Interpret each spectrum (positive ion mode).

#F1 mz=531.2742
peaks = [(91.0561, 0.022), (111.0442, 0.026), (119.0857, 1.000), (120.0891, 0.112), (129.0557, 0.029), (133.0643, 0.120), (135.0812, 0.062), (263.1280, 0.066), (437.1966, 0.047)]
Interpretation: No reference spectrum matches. No confident formula. Low-mass fragments fit 135.0812 C9H11O+, 119.0857 C9H11+. Observed at 347 s.

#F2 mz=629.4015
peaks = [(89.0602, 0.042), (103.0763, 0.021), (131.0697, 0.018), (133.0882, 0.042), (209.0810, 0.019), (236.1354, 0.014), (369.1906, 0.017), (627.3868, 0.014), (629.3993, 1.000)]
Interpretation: Tentative composition C35H58NaO8+. This scan alone may not settle the call. Confidence 0.77. Observed at 387 s.

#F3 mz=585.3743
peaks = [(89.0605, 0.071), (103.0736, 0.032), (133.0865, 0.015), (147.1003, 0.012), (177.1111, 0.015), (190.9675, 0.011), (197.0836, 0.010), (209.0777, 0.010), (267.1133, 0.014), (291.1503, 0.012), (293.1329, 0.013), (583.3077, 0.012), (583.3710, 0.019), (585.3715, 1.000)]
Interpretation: [M+H]+ of C28H57O10P; a weak lead is CCCCCCCCCCCCCCCCCCOCC(COP(=O)(O)OC1C(O)CC(O)C(O)C1O)OC or something close to it. This scan alone may not settle the call. Confidence 0.58. Observed at 391 s.
Ranked candidates for C28H57O10P [M+H]+: CCCCCCCCCCCCCCCCCCOCC(COP(=O)(O)OC1C(O)CC(O)C(O)C1O)OC: 0.58; none of these: 0.42

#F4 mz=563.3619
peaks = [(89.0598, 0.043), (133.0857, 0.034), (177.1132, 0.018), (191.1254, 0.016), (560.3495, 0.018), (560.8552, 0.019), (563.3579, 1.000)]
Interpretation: Tentative composition C32H51O8+. This scan alone may not settle the call. Confidence 0.62. Observed at 391 s.

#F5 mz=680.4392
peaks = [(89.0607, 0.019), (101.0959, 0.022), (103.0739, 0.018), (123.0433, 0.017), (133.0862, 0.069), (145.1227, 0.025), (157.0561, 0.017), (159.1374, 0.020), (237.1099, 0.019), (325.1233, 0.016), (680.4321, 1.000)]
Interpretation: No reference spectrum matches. No confident formula. Low-mass fragments fit 145.1227 C8H17O2+, 89.0607 C4H9O2+. Possible markers: 89.0607 (polyethylene glycol unit). Observed at 397 s.

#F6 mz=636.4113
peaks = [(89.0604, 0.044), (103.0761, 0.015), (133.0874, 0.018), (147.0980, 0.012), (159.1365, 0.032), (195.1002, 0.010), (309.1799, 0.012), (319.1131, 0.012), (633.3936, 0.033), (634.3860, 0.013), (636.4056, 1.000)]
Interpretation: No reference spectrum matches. No confident formula. Low-mass fragments fit 103.0761 C5H11O2+, 89.0604 C4H9O2+. Possible markers: 89.0604 (polyethylene glycol unit). Observed at 400 s.

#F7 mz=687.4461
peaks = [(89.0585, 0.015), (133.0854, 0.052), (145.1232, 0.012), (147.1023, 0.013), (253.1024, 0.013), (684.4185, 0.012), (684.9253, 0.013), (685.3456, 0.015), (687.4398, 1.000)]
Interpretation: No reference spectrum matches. No confident formula. Low-mass fragments fit 147.1023 C7H15O3+, 145.1232 C8H17O2+. Observed at 410 s.

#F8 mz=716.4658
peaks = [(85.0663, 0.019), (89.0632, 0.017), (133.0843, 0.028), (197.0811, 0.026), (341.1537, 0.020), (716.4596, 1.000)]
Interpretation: Tentative composition C34H70NO12S+. This scan alone may not settle the call. Observed at 424 s.

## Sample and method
Source: Ceratotherium simum simum
MS platform: maXis
Preparation in this study: Serum extracted with methanol; C18 reversed-phase UHPLC on Bruker maXis Q-TOF, positive mode LC-MS/MS.
Treatment: undigested
Material: serum
Extract: methanol
Project: SD Zoo - Rhino serum - 2020
